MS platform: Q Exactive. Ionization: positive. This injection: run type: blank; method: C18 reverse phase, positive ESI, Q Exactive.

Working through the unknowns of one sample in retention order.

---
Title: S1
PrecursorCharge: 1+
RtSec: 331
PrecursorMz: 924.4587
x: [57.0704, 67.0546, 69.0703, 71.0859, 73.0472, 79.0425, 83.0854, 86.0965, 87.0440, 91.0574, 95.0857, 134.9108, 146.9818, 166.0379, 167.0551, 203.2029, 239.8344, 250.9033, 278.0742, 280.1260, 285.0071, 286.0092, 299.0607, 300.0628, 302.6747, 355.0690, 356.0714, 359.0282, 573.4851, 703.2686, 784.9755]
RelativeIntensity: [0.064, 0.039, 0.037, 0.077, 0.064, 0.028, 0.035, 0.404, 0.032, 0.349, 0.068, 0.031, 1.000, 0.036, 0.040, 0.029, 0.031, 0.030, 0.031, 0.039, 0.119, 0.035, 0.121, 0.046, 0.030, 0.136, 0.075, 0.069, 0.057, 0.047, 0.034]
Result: Low-mass fragments fit 95.0857 C7H11+, 86.0965 C5H12N+, 71.0859 C5H11+, 57.0704 C4H9+. Often a marker: 86.0965 (leucine or isoleucine immonium); isomers are possible.

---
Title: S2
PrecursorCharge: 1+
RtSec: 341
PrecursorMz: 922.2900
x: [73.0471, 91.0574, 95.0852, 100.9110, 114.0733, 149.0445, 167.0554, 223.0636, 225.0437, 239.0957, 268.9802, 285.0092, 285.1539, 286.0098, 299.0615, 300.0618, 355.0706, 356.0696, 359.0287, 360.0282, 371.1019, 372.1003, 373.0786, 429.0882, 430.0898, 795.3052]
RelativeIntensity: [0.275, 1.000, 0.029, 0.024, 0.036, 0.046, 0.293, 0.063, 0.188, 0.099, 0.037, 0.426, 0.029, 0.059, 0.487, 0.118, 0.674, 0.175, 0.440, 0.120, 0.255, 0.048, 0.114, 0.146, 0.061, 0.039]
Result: Reads as siloxane background ion.

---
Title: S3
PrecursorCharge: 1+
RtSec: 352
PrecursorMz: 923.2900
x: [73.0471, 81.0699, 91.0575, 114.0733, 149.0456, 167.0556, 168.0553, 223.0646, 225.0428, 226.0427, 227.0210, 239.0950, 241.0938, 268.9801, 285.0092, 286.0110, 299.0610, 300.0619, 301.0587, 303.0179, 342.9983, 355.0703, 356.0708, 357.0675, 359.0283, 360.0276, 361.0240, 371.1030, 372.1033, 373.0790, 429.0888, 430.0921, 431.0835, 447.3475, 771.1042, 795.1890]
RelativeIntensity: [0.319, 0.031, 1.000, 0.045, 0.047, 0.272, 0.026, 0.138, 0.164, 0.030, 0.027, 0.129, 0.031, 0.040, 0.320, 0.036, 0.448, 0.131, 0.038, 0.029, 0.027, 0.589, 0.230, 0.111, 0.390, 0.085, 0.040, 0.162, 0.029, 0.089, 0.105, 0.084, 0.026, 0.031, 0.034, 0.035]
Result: Reads as siloxane background ion.
